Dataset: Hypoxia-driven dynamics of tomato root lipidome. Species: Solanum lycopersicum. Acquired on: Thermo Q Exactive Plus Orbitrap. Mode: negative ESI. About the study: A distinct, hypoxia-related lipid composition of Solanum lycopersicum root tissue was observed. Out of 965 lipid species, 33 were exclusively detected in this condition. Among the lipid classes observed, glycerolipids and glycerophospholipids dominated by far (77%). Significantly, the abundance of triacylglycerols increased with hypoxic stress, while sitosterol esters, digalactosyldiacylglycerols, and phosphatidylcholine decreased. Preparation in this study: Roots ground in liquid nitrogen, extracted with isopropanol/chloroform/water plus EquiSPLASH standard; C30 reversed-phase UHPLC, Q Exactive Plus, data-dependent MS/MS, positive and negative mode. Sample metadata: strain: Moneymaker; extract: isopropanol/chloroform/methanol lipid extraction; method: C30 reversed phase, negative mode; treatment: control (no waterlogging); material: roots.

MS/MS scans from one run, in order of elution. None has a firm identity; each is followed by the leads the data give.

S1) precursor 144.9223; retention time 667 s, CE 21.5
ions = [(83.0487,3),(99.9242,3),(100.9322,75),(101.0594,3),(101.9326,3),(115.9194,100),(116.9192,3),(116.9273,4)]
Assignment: Likely inorganic or metal-containing ion.

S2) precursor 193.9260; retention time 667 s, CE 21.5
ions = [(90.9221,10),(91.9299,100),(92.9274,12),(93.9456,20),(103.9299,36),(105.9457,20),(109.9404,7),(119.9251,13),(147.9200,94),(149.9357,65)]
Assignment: Likely inorganic or metal-containing ion.

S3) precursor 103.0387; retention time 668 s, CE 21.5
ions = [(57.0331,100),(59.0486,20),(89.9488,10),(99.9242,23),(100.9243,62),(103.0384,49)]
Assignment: Neutral losses: CH2O2 to 57.0331. The spectrum may be mixed.

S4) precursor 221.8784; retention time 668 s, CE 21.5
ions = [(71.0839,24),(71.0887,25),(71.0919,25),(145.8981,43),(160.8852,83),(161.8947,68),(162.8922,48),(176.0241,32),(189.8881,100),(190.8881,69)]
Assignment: Likely inorganic or metal-containing ion.

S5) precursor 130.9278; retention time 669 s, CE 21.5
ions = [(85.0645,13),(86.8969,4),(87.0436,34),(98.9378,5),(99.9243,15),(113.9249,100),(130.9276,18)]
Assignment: Likely inorganic or metal-containing ion. The spectrum may be mixed.

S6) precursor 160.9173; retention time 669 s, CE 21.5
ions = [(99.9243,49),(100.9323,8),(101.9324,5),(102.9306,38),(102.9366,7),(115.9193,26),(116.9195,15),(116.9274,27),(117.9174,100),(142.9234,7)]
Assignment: Likely inorganic or metal-containing ion. The spectrum may be mixed.

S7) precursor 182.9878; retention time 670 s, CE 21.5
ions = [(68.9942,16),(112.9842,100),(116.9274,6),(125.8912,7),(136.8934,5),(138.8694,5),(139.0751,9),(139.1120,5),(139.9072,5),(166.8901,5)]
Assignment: Likely inorganic or metal-containing ion.

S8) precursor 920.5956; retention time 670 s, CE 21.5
ions = [(89.0229,10),(101.0230,8),(119.0336,7),(161.0444,8),(179.0552,38,"C6H11O6-"),(221.0660,10,"C8H13O7-"),(532.4727,5,"C34H62NO3-"),(550.4839,6,"C34H64NO4-"),(712.5355,5,"C40H74NO9-"),(874.5895,100,"C46H84NO14- (CH2O2 lost)")]
Assignment: Tentative composition C47H86NO16-.

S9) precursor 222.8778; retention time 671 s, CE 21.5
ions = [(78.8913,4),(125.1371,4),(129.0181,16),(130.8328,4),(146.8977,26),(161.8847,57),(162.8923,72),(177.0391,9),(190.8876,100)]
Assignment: Likely inorganic or metal-containing ion.

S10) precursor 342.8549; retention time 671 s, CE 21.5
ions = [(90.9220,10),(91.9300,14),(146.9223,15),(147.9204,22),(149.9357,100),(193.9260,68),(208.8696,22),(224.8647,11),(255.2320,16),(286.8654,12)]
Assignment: Likely inorganic or metal-containing ion.

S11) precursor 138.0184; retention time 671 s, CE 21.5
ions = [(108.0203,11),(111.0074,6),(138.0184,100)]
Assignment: Likely inorganic or metal-containing ion. This scan alone may not settle the call.

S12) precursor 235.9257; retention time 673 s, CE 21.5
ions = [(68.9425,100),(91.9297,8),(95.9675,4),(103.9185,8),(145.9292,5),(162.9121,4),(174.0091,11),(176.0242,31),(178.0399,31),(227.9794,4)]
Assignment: Likely inorganic or metal-containing ion. This scan alone may not settle the call.

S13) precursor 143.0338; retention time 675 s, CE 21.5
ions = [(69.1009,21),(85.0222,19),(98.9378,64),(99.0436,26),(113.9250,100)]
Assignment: Likely inorganic or metal-containing ion. This scan alone may not settle the call. The spectrum may be mixed.

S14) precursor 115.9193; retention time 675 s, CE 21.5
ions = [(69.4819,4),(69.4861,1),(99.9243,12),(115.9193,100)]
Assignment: Likely inorganic or metal-containing ion. This scan alone may not settle the call.

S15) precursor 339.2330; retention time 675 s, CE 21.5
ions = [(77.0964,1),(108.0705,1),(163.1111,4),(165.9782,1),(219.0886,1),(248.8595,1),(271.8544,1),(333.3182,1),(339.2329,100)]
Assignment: The ion is C23H31O2-. This scan alone may not settle the call.

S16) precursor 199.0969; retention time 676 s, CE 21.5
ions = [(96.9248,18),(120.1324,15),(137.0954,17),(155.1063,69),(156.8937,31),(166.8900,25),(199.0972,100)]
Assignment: Tentative composition C10H15O4-. This scan alone may not settle the call.

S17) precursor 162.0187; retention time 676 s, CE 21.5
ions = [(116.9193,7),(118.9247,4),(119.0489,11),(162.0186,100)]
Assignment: Likely inorganic or metal-containing ion. This scan alone may not settle the call.

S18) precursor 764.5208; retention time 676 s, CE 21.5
ions = [(84.9496,2),(168.0421,3),(277.2172,89,"C18H29O2-"),(279.2329,100,"C18H31O2-"),(502.2939,6,"C25H45NO7P-"),(504.3102,6,"C25H47NO7P-"),(764.5235,41,"C43H75NO8P- (precursor)")]
Assignment: C43H75NO8P-; most likely C43H76NO8P as [M-H]-. No structure assigned. Class: Glycerophospholipids.
Structure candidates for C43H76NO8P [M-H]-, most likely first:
- CCC=CCC=CCC=CCCCCCCCC(=O)OCC(COP(=O)(O)OCCN(C)C)OC(=O)CCCCCCCC=CCC=CCCCCC: 0.30
- not listed: 0.70

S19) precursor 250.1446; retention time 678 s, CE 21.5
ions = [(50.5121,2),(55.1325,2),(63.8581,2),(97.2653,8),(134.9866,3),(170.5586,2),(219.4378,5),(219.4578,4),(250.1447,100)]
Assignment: Likely inorganic or metal-containing ion. This scan alone may not settle the call.

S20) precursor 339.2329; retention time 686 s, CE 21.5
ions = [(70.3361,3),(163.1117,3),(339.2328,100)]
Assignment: The ion is C23H31O2-. This scan alone may not settle the call.

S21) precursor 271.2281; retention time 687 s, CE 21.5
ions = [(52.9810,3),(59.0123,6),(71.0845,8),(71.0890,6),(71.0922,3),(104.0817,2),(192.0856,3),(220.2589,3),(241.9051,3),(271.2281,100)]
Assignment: Tentative composition C16H31O3-. This scan alone may not settle the call.

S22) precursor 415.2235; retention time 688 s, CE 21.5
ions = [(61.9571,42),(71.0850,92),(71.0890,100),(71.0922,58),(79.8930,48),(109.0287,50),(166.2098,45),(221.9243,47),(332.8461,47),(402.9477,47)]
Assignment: Tentative composition C23H31N2O5-. Another ion of the same compound would help confirm this. Much of the strong signal is not assigned to this ion.

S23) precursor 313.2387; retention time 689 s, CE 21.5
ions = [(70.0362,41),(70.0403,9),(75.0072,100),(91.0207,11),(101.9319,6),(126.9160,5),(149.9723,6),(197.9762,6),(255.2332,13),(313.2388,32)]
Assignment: C18H33O4-; most likely C18H34O4 as [M-H]-. No structure assigned. Much of the strong signal is not assigned to this ion.

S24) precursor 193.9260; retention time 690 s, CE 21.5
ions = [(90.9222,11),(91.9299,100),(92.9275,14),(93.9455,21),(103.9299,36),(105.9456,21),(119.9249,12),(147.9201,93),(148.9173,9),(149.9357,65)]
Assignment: Likely inorganic or metal-containing ion.

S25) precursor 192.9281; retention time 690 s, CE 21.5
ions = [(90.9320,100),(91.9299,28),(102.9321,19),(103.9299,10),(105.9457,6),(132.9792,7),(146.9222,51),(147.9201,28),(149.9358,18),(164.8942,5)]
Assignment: Likely inorganic or metal-containing ion.

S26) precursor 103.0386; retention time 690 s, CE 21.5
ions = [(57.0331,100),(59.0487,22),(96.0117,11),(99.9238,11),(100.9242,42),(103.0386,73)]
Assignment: Neutral losses: CO2 to 59.0487, CH2O2 to 57.0331.

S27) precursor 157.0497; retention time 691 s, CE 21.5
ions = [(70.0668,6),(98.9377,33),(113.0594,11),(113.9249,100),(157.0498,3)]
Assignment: Likely inorganic or metal-containing ion. The spectrum may be mixed.

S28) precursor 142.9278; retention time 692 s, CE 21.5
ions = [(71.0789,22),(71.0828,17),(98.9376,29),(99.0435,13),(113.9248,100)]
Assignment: Likely inorganic or metal-containing ion.

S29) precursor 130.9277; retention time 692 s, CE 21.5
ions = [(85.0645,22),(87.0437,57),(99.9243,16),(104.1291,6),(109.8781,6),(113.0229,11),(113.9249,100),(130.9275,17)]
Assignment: Likely inorganic or metal-containing ion. The spectrum may be mixed.

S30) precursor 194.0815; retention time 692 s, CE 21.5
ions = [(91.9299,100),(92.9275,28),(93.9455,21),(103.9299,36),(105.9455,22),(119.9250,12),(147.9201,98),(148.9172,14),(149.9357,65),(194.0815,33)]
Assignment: Likely inorganic or metal-containing ion. The spectrum may be mixed.
